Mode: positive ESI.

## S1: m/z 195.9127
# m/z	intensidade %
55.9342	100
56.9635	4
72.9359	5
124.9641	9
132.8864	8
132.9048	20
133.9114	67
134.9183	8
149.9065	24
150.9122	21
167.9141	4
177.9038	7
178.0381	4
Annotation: Likely inorganic or metal-containing ion.

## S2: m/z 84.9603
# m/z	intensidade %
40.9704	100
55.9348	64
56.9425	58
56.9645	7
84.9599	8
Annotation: Likely inorganic or metal-containing ion.

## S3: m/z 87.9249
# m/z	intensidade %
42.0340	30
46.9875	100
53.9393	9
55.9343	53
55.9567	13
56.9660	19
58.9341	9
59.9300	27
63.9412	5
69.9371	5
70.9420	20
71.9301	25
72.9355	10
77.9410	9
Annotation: Likely inorganic or metal-containing ion.

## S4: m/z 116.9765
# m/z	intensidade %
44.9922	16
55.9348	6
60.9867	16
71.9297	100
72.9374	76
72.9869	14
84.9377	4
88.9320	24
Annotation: Likely inorganic or metal-containing ion.

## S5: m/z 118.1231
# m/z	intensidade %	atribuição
44.0500	100	C2H6N+ (C4H10O lost)
45.0340	37	C2H5O+ (C4H11N lost)
46.0652	8	C2H8N+ (C4H8O lost)
55.9348	23
56.9427	4
58.0655	82	C3H8N+ (C3H8O lost)
59.0732	69
67.9352	9
70.0655	4	C4H8N+ (C2H8O lost)
71.9296	45
72.0809	54	C4H10N+ (C2H6O lost)
72.9372	98
73.9379	7
74.0966	31	C4H12N+ (C2H4O lost)
89.9394	6
100.1121	40	C6H14N+ (H2O lost)
118.1223	21	C6H16NO+ precursor
Annotation: Likely N,N-Diethylethanolamine, CCN(CC)CCO (C6H15NO, [M+H]+).
Structure candidates for C6H15NO [M+H]+, most likely first: N,N-Diethylethanolamine, CCN(CC)CCO (0.84); none of these (0.16)

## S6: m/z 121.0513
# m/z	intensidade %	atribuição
43.0288	4
52.0182	3	C3H2N+ (C2H3N3 lost)
60.9869	12
67.0293	22	C3H3N2+ (C2H2N2 lost)
79.9421	10
94.0399	56	C4H4N3+ (HCN lost)
121.0505	100	C5H5N4+ precursor
Annotation: Likely Purine, c1ncc2nc[nH]c2n1 (C5H4N4, [M+H]+).
Structure candidates for C5H4N4 [M+H]+, most likely first: Purine, c1ncc2nc[nH]c2n1 (0.83); none of these (0.17)

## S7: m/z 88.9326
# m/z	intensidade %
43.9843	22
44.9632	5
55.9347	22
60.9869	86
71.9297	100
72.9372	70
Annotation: Likely inorganic or metal-containing ion.

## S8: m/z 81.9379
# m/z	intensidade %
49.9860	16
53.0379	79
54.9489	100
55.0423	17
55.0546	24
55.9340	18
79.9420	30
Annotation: Likely inorganic or metal-containing ion. This scan alone may not settle the call.

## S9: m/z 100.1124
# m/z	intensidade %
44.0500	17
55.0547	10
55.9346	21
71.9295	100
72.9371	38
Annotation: Likely formula C6H13N ([M+H]+, ion C6H14N+). Much of the strong signal is not assigned to this ion.

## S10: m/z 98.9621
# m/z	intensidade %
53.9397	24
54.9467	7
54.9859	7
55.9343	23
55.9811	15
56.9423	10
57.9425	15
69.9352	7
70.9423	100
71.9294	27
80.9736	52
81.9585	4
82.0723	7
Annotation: Likely inorganic or metal-containing ion.

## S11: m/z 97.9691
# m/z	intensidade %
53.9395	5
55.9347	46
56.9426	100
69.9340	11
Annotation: Likely inorganic or metal-containing ion.

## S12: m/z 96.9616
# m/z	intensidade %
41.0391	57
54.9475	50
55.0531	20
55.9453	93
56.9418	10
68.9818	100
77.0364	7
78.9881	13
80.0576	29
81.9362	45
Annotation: Likely inorganic or metal-containing ion.

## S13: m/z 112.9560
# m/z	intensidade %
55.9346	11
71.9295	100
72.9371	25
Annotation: Likely inorganic or metal-containing ion.

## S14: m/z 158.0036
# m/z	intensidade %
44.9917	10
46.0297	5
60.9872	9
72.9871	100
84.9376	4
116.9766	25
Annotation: Likely inorganic or metal-containing ion.

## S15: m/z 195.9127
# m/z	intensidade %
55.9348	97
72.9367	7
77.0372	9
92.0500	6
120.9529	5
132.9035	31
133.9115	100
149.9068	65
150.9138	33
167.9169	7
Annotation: Likely inorganic or metal-containing ion.

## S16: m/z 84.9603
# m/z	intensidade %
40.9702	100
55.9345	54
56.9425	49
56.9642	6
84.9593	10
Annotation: Likely inorganic or metal-containing ion.

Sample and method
Species: Homo sapiens
Instrument: 6545 Q-TOF LC/MS
Study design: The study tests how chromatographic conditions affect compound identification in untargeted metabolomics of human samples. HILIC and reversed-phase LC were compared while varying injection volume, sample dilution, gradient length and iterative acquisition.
This injection: dose: 30 uL injection
Data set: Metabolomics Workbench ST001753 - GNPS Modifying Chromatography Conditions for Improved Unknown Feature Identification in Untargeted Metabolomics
